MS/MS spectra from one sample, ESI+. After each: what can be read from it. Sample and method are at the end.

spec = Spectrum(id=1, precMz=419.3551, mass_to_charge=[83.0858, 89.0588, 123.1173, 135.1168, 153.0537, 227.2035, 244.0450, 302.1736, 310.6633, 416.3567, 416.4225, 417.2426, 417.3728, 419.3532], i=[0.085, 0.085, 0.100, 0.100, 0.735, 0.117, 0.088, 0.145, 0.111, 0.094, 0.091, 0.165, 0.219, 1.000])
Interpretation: Low-mass fragments fit 135.1168 C10H15+, 123.1173 C9H15+, 89.0588 C4H9O2+, 83.0858 C6H11+. Formula: undetermined. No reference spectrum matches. Observed at 541 s.

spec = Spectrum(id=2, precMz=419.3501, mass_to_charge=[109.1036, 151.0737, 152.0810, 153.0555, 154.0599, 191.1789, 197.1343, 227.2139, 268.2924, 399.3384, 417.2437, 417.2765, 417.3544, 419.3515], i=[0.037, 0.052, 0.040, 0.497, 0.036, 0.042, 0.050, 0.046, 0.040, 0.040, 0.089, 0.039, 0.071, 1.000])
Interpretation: Best ion formula, uncertain: C27H47O3+. This scan alone may not settle the call. Observed at 540 s.

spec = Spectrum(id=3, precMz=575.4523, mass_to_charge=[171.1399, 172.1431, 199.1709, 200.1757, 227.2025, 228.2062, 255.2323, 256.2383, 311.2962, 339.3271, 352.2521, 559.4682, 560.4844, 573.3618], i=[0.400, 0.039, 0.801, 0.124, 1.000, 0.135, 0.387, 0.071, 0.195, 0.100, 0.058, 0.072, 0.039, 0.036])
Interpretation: Composition C32H63O8+; not identified further. This scan alone may not settle the call. Observed at 524 s.

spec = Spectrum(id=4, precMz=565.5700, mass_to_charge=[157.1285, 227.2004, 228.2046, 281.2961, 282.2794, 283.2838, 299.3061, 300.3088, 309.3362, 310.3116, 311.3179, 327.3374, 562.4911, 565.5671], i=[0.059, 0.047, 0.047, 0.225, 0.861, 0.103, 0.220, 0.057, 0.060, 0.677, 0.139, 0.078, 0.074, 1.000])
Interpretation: [M+H]+ of C36H72N2O2; a weak lead is N-[2-(hexadecanoylamino)ethyl]octadecanamide, CCCCCCCCCCCCCCCCCC(=O)NCCNC(=O)CCCCCCCCCCCCCCC or something close to it. (p = 0.69). Observed at 532 s.
Candidates for C36H72N2O2 [M+H]+, with the chance of each: N-[2-(hexadecanoylamino)ethyl]octadecanamide, CCCCCCCCCCCCCCCCCC(=O)NCCNC(=O)CCCCCCCCCCCCCCC 69% | none of these 31%
Peaks: 227.2004 C14H27O2+ | 281.2961 C18H37N2+ | 282.2794 C18H36NO+ | 299.3061 C18H39N2O+ | 310.3116 C20H40NO+ | 327.3374 C20H43N2O+ | 565.5671 C36H73N2O2+ (precursor)

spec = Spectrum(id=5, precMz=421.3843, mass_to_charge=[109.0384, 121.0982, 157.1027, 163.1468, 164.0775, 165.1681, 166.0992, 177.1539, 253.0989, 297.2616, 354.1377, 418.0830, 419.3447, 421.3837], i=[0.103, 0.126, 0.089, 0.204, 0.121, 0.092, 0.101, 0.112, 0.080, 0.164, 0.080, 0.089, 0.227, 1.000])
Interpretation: Best ion formula, uncertain: C31H49+. This scan alone may not settle the call. Observed at 534 s.

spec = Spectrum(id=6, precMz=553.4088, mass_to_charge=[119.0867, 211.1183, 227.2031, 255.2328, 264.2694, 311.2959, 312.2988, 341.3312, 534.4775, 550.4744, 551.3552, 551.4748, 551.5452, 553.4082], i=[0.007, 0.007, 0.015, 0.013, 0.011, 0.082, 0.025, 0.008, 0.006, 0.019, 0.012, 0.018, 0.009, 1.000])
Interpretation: Composition C30H58NaO7+; not identified further. This ion alone may not settle the call. Observed at 527 s.

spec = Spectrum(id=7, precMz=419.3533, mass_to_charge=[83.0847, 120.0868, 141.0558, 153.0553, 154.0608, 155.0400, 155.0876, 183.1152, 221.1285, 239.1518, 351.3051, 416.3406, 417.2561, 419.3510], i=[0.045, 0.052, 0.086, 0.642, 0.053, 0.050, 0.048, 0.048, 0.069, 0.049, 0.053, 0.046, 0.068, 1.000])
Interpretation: Ion C27H47O3+, likely [M+H]+ of C27H46O3; structure open. This scan alone may not settle the call. (p = 0.76). Observed at 539 s.
Peaks: 83.0847 C6H11+ | 153.0553 C8H9O3+ | 351.3051 C26H39+ (CH8O3 lost) | 419.3510 C27H47O3+ (precursor)

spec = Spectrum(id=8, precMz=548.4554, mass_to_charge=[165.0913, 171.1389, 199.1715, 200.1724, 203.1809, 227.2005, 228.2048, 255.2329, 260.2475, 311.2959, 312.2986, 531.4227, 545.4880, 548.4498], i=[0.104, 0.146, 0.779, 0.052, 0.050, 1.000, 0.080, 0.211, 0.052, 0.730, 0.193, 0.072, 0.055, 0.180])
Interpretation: Best ion formula, uncertain: C30H62NO7+. This scan alone may not settle the call. Observed at 527 s.

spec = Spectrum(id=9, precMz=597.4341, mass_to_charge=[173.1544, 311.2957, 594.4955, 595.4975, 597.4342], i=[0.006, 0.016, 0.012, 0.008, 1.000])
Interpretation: Best ion formula, uncertain: C32H62NaO8+. This ion alone may not settle the call. (p = 0.76). Observed at 525 s.
Peaks: 173.1544 C10H21O2+ | 311.2957 C20H39O2+ | 597.4342 C32H62NaO8+ (precursor)

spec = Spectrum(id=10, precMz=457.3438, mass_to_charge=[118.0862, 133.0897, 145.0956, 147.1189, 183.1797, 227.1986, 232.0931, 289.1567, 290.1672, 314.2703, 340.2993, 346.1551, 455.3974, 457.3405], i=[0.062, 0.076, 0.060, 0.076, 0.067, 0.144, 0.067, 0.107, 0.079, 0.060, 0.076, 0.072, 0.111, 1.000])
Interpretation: Best ion formula, uncertain: C28H45N2O3+. This scan alone may not settle the call. Observed at 530 s.

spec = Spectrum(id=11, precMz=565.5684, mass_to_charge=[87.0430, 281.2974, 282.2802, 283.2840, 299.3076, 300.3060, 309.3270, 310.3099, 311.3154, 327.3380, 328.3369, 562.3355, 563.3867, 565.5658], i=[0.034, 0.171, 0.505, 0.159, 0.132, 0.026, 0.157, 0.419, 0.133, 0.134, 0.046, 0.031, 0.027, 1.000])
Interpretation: Likely N-[2-(hexadecanoylamino)ethyl]octadecanamide, CCCCCCCCCCCCCCCCCC(=O)NCCNC(=O)CCCCCCCCCCCCCCC or a close isomer (C36H72N2O2, [M+H]+). This scan alone may not settle the call. (p = 0.73). Observed at 534 s.
Candidates for C36H72N2O2 [M+H]+, with the chance of each: N-[2-(hexadecanoylamino)ethyl]octadecanamide, CCCCCCCCCCCCCCCCCC(=O)NCCNC(=O)CCCCCCCCCCCCCCC 73% | none of these 27%
Peaks: 87.0430 C4H7O2+ | 282.2802 C18H36NO+ | 309.3270 C20H41N2+ | 310.3099 C20H40NO+ | 327.3380 C20H43N2O+ | 565.5658 C36H73N2O2+ (precursor)

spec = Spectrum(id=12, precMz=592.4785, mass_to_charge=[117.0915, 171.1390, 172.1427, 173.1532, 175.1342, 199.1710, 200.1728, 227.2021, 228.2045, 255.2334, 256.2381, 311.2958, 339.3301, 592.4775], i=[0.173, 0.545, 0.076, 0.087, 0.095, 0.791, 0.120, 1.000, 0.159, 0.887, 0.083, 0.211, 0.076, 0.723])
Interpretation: Best ion formula, uncertain: C32H66NO8+. This ion alone may not settle the call. Observed at 525 s.

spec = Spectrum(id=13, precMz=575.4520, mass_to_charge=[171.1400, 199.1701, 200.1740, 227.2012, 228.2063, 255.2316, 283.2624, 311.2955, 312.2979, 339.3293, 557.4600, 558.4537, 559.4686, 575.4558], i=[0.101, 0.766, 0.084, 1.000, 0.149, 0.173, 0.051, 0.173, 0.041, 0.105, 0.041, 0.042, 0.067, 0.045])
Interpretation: Best ion formula, uncertain: C32H63O8+. This scan alone may not settle the call. (p = 0.82). Observed at 523 s.
Peaks: 199.1701 C12H23O2+ | 227.2012 C14H27O2+ | 255.2316 C16H31O2+ | 283.2624 C18H35O2+ | 311.2955 C20H39O2+ | 575.4558 C32H63O8+ (precursor)

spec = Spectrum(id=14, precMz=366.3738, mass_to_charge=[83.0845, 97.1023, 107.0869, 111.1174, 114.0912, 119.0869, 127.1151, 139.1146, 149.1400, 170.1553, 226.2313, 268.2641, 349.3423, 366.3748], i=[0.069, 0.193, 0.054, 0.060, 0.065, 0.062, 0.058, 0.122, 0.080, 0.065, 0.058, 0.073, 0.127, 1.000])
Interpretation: Best ion formula, uncertain: C24H48NO+. This scan alone may not settle the call. Observed at 534 s.

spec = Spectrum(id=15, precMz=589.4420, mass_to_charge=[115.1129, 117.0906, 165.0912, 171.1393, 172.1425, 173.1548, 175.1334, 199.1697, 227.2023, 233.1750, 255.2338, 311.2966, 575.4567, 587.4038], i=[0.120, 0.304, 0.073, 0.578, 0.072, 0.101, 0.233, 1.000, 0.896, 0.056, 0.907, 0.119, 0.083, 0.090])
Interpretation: Best ion formula, uncertain: C36H61O6+. This scan alone may not settle the call. Observed at 525 s.

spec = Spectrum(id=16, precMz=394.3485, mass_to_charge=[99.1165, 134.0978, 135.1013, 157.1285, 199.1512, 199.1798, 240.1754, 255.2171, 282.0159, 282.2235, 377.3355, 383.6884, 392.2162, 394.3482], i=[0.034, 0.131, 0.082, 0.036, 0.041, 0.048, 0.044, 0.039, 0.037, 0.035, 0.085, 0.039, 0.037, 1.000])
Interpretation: Composition C28H44N+; not identified further. This scan alone may not settle the call. Observed at 544 s.

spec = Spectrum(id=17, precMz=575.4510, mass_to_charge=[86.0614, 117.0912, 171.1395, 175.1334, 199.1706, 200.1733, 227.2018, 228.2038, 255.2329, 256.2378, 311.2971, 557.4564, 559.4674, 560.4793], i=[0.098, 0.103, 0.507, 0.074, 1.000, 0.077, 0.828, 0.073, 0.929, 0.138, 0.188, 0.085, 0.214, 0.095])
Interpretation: Composition C32H63O8+; not identified further. This scan alone may not settle the call. Observed at 525 s.

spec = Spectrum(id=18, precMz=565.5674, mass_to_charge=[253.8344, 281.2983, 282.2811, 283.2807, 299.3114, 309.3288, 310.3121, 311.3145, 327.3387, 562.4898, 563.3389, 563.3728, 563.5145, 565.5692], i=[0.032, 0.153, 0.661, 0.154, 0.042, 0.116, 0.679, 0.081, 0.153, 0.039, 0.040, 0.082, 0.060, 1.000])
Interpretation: Composition C36H73N2O2+; not identified further. This scan alone may not settle the call. Observed at 533 s.

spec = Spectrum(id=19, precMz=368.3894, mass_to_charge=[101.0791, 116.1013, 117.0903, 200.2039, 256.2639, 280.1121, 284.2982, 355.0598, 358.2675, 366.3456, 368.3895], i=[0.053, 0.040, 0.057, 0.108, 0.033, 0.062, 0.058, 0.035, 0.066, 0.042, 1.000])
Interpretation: Composition C24H50NO+; not identified further. This scan alone may not settle the call. Observed at 530 s.

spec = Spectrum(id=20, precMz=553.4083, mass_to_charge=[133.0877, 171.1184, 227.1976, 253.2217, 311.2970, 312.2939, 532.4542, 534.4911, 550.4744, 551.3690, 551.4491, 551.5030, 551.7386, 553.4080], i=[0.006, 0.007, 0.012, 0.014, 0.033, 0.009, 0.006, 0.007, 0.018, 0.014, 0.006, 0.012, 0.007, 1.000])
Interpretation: Composition C30H58NaO7+; not identified further. This ion alone may not settle the call. Observed at 528 s.

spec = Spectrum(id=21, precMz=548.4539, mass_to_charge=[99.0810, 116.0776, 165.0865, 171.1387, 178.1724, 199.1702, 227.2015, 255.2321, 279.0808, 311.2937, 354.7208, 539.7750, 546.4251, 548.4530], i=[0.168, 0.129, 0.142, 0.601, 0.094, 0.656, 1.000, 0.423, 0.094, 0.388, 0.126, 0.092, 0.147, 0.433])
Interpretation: Best ion formula, uncertain: C30H62NO7+. This scan alone may not settle the call. (p = 0.79). Observed at 529 s.
Peaks: 99.0810 C6H11O+ | 171.1387 C10H19O2+ | 227.2015 C14H27O2+ | 255.2321 C16H31O2+ | 311.2937 C20H39O2+ | 548.4530 C30H62NO7+ (precursor)

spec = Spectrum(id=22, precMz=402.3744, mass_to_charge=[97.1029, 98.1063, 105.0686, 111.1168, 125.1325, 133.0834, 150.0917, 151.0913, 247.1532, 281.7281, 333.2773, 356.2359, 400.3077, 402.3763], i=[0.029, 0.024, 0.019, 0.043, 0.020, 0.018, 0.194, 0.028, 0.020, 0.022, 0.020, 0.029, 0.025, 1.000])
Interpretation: Low-mass fragments fit 150.0917 C9H12NO+, 125.1325 C9H17+, 111.1168 C8H15+. Formula candidates: C27H48NO+ (score 0.29, explains 29%). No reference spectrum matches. Observed at 543 s.

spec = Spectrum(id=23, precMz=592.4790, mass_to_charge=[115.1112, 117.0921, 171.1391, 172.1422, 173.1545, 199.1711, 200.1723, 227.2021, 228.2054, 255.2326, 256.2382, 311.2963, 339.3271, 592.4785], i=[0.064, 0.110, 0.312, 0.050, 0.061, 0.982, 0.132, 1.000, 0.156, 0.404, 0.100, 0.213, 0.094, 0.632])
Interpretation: Best ion formula, uncertain: C32H66NO8+. This ion alone may not settle the call. Observed at 524 s.

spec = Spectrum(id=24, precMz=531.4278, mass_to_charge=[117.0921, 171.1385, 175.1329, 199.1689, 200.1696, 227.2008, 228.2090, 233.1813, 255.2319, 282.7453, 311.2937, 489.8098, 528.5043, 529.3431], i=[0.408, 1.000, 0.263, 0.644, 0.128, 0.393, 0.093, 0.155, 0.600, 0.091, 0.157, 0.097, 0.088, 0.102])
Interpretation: Composition C30H59O7+; not identified further. This scan alone may not settle the call. (p = 0.93). Observed at 529 s.
Peaks: 171.1385 C10H19O2+ | 175.1329 C9H19O3+ | 199.1689 C12H23O2+ | 227.2008 C14H27O2+ | 255.2319 C16H31O2+ | 311.2937 C20H39O2+

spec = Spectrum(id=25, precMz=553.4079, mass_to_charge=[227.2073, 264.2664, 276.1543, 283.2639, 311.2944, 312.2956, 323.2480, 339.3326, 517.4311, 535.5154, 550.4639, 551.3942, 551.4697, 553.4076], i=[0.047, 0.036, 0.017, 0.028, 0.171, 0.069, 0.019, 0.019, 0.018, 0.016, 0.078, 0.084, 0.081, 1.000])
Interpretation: Best ion formula, uncertain: C30H58NaO7+. This ion alone may not settle the call. Observed at 526 s.

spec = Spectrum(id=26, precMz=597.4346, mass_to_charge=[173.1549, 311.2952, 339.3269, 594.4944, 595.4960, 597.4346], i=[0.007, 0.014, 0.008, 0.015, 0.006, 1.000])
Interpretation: Best ion formula, uncertain: C32H62NaO8+. This ion alone may not settle the call. Observed at 524 s.

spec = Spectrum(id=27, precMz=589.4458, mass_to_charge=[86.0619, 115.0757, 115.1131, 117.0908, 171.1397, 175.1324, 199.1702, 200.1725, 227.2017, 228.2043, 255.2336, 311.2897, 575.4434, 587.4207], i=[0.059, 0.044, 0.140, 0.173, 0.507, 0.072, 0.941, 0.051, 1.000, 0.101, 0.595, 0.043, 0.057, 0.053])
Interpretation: Best ion formula, uncertain: C36H61O6+. This scan alone may not settle the call. Observed at 524 s.

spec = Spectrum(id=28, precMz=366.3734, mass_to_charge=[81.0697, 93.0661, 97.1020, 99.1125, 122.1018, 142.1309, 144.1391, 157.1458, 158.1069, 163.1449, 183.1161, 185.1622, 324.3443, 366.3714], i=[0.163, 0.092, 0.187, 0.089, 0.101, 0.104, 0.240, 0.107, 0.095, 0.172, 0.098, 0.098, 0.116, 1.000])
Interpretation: Best ion formula, uncertain: C24H48NO+. Observed at 535 s.

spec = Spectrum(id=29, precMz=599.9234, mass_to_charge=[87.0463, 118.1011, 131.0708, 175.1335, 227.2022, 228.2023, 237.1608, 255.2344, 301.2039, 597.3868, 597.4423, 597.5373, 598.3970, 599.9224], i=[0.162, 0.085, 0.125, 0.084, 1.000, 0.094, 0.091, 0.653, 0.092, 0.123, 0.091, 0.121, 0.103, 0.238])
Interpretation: Low-mass fragments fit 131.0708 C6H11O3+. Formula: undetermined. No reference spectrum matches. Observed at 544 s.

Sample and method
Organism or sample type: Homo sapiens
Instrument: maXis
Study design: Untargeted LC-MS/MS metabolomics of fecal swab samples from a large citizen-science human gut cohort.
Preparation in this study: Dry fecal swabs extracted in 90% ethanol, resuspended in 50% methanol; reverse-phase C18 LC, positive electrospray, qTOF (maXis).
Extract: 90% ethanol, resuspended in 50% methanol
Material: feces
Clinical group: unhealthy (not otherwise specified)
Project: AmericanGut3K dataset
